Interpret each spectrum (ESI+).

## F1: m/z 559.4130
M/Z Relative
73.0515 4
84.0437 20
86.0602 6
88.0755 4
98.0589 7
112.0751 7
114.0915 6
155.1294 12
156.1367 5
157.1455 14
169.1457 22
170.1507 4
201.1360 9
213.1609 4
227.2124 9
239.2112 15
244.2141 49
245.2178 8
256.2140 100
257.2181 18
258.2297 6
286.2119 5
Small ions: 114.0915 C6H12NO+, 86.0602 C4H8NO+, 84.0437 C4H6NO+. No confident formula. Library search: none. Retention time: 9.9 min.

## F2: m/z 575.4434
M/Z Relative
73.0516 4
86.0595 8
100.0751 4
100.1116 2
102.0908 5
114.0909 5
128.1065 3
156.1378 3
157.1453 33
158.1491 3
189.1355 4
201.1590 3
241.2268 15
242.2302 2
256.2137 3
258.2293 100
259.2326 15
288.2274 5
Tentative composition C28H59N6O6+. Another ion of the same compound would help confirm this. Retention time: 10.0 min.
Peak assignments: 86.0595 = C4H8NO+; 100.0751 = C5H10NO+; 102.0908 = C5H12NO+; 114.0909 = C6H12NO+; 241.2268 = C14H29N2O+; 288.2274 = C14H30N3O3+

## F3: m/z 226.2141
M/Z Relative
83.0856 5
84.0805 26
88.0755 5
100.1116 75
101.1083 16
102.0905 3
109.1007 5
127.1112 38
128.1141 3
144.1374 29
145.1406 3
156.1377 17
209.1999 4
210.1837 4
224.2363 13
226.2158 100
Ion C14H28NO+, likely [M+H]+ of C14H27NO; structure open. Retention time: 10.1 min.
Peak assignments: 83.0856 = C6H11+; 84.0805 = C5H10N+; 88.0755 = C4H10NO+; 100.1116 = C6H14N+; 109.1007 = C8H13+; 127.1112 = C8H15O+; 144.1374 = C8H18NO+; 156.1377 = C9H18NO+; 210.1837 = C13H24NO+; 226.2158 = C14H28NO+ precursor

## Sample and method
Organism or sample type: Burkholderia
Mass spectrometer: impact
Medium: LB
Genotype: wild type
Extract: ethyl acetate
Strain: Burkholderia cenocepacia K56-2
Time: 48 h
Title: Burkholderia trimethoprim LB
Accession: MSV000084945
